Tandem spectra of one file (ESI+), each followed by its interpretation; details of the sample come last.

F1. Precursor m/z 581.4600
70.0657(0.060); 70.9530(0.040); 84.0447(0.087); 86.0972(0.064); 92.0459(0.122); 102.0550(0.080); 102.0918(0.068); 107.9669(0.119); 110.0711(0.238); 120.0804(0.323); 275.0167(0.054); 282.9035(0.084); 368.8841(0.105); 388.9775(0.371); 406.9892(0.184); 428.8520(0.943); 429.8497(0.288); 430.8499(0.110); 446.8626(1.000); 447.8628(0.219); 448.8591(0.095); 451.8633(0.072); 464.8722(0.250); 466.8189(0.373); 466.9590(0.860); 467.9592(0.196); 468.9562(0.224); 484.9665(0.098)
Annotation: Low-mass fragments fit 120.0804 C8H10N+, 110.0711 C5H8N3+, 102.0918 C5H12NO+, 102.0550 C4H8NO2+, 86.0972 C5H12N+, 84.0447 C4H6NO+, 70.0657 C4H8N+. Observed at 8.7 min.

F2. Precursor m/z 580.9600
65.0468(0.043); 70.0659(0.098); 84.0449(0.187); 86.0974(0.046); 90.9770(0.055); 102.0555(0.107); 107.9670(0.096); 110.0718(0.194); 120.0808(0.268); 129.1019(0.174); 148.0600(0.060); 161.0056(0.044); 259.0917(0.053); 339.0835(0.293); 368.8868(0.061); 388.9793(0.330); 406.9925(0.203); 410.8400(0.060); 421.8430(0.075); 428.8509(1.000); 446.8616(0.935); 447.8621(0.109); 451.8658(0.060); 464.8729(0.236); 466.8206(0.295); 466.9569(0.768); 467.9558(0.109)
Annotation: Reads as inorganic or metal-containing ion. (p = 0.80). Observed at 8.7 min.

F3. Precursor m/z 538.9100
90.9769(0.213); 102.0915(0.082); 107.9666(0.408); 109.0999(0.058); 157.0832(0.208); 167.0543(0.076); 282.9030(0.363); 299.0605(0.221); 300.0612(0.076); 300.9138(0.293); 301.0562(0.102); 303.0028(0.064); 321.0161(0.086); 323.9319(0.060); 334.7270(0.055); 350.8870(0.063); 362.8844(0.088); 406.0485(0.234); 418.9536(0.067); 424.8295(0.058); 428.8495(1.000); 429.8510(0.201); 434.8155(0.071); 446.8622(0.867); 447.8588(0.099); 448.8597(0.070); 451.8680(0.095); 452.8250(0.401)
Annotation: Reads as inorganic or metal-containing ion. (p = 0.80). Observed at 8.7 min.

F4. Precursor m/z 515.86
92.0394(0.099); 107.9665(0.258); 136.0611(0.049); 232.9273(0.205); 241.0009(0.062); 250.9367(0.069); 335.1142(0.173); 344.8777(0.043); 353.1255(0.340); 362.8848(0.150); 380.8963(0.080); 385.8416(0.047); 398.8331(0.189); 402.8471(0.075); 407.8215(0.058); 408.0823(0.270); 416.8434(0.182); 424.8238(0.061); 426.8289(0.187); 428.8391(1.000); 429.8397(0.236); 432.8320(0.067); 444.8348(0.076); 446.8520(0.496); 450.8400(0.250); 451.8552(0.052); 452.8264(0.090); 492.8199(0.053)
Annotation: Reads as inorganic or metal-containing ion. (p = 0.80). Observed at 8.8 min.

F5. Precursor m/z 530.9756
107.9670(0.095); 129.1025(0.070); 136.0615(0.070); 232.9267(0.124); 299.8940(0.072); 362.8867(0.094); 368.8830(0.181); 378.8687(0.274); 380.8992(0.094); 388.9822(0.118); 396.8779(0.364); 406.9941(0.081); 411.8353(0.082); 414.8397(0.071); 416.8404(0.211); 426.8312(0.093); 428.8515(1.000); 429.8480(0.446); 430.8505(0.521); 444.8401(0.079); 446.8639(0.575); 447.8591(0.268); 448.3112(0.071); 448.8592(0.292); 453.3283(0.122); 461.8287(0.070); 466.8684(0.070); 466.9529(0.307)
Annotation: Reads as inorganic or metal-containing ion. (p = 0.80). Observed at 8.8 min.

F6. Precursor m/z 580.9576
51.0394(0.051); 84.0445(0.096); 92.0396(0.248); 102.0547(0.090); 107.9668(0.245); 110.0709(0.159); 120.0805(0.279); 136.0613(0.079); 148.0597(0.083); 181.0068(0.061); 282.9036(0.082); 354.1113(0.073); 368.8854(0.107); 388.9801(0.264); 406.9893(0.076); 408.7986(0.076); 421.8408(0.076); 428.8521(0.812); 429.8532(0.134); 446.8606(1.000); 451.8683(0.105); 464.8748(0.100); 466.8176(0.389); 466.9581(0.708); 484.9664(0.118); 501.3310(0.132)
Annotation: Reads as inorganic or metal-containing ion. (p = 0.80). Observed at 8.8 min.

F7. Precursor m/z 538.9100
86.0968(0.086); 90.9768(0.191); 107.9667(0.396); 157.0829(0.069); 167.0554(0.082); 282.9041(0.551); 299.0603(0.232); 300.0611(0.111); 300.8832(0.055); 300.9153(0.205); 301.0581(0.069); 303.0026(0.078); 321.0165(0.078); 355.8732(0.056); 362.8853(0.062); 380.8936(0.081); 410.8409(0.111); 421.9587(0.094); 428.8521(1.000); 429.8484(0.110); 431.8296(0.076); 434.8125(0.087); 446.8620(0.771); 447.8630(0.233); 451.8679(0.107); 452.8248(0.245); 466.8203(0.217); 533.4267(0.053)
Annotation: Reads as inorganic or metal-containing ion. (p = 0.80). Observed at 8.8 min.

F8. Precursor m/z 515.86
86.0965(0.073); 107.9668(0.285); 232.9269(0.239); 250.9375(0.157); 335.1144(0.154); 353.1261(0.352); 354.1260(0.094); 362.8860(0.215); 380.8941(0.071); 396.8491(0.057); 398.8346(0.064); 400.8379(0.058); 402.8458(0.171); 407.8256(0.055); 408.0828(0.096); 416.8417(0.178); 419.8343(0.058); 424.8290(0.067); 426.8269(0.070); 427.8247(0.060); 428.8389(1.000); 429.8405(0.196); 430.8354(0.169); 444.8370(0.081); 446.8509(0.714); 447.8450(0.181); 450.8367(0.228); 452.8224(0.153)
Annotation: Reads as inorganic or metal-containing ion. (p = 0.80). Observed at 8.9 min.

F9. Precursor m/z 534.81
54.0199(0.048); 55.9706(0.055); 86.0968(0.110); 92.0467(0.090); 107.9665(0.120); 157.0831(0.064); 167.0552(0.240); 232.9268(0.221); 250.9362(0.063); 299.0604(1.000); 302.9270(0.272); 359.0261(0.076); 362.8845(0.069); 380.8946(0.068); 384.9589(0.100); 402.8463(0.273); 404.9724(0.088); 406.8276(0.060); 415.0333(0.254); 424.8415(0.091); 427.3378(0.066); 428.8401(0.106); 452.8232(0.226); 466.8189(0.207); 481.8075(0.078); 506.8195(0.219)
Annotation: Reads as inorganic or metal-containing ion. (p = 0.80). Observed at 8.9 min.

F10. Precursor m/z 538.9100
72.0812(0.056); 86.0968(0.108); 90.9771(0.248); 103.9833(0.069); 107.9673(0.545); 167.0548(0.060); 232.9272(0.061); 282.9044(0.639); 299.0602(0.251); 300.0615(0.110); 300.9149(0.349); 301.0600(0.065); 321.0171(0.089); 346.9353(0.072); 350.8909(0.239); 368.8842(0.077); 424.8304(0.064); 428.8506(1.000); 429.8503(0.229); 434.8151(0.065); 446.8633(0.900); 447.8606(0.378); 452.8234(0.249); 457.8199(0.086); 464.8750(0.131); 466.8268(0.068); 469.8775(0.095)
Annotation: Reads as inorganic or metal-containing ion. (p = 0.80). Observed at 9.0 min.

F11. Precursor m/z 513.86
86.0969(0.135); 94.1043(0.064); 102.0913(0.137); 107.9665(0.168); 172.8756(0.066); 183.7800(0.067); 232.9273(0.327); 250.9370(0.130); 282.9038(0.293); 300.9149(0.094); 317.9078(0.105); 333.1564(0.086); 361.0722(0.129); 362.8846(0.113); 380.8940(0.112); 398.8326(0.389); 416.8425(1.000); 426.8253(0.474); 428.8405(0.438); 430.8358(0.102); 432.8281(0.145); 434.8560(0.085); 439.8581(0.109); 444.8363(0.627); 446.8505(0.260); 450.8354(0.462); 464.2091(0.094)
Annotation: Reads as inorganic or metal-containing ion. (p = 0.80). Observed at 9.0 min.

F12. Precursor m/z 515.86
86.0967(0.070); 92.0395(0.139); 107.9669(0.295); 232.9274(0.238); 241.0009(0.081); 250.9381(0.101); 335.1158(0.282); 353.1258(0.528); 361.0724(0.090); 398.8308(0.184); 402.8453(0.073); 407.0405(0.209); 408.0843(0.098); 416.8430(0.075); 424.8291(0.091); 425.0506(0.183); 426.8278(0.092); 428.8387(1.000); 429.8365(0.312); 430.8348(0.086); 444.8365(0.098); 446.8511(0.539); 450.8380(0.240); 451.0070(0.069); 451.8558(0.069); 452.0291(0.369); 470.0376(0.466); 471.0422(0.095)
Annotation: Reads as inorganic or metal-containing ion. (p = 0.80). Observed at 9.0 min.

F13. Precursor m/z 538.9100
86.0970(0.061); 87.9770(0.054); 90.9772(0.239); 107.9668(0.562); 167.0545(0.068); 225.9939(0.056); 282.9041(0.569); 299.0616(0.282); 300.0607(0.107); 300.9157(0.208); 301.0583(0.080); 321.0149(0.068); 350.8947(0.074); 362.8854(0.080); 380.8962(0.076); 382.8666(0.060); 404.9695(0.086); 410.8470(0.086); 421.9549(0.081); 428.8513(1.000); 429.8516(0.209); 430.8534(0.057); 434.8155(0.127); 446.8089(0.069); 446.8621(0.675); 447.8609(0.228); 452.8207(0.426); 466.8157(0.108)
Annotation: Reads as inorganic or metal-containing ion. (p = 0.80). Observed at 9.1 min.

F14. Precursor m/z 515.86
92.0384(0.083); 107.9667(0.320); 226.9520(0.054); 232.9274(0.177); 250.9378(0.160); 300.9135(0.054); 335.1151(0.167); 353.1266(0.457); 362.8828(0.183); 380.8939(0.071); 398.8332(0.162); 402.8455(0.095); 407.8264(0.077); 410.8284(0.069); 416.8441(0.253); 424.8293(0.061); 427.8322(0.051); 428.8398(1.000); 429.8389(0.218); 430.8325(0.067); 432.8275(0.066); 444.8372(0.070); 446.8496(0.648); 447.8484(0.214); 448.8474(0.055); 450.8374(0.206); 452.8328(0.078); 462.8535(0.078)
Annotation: Reads as inorganic or metal-containing ion. (p = 0.80). Observed at 9.1 min.

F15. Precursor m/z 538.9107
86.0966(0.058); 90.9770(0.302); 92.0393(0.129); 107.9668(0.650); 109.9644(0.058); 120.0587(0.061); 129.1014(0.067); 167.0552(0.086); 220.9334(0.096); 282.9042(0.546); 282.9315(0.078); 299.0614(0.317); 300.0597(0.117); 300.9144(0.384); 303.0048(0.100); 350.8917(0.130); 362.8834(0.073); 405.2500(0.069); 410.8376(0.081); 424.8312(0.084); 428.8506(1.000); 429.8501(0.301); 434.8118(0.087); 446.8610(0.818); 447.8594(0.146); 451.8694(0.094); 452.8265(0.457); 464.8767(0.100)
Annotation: Reads as inorganic or metal-containing ion. (p = 0.80). Observed at 9.2 min.

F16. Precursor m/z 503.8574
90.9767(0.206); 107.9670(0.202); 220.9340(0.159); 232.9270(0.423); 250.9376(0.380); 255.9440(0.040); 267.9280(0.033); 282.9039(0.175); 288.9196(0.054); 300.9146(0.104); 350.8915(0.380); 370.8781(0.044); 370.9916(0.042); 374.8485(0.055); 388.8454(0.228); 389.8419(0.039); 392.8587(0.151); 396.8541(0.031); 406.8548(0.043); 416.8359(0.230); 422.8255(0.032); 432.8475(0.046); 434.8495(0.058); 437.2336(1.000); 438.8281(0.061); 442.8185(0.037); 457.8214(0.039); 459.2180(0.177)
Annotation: Reads as inorganic or metal-containing ion. (p = 0.80). Observed at 9.3 min.

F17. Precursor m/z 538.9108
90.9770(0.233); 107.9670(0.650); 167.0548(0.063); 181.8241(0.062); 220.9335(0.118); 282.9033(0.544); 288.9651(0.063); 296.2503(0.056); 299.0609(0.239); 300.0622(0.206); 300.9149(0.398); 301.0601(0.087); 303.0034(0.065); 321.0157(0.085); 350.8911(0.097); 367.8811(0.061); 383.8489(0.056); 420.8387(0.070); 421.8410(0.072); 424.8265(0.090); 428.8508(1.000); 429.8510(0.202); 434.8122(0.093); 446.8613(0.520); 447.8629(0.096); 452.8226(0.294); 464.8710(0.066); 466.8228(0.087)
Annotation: Reads as inorganic or metal-containing ion. (p = 0.80). Observed at 9.3 min.

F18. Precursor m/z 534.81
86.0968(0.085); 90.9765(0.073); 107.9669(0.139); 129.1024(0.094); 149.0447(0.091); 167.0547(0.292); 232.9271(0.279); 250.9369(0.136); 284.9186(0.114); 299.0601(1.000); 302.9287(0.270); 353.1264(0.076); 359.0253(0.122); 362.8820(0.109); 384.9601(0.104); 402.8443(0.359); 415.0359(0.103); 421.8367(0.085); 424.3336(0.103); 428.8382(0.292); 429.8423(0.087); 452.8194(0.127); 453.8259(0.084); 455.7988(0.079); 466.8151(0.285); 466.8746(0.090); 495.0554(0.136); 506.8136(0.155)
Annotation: Reads as inorganic or metal-containing ion. (p = 0.80). Observed at 9.3 min.

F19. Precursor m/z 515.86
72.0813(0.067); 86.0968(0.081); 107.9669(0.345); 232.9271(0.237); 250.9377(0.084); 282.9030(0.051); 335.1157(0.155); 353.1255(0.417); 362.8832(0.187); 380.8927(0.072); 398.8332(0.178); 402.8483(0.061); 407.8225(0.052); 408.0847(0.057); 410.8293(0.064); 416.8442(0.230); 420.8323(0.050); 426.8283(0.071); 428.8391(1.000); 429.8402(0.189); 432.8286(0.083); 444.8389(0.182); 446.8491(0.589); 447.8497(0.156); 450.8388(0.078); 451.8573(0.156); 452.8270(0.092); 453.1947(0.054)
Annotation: Reads as inorganic or metal-containing ion. (p = 0.80). Observed at 9.3 min.

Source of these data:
Organism or sample type: Nostoc punctiforme
Acquired on: Q Exactive
Preparation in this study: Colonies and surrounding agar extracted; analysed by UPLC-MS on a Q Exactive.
Sample: extract: colony and surrounding agar; genotype: wild type; strain: ATCC 29133 (PCC 73102)
Study: Nostoc punctiforme ATCC 29133
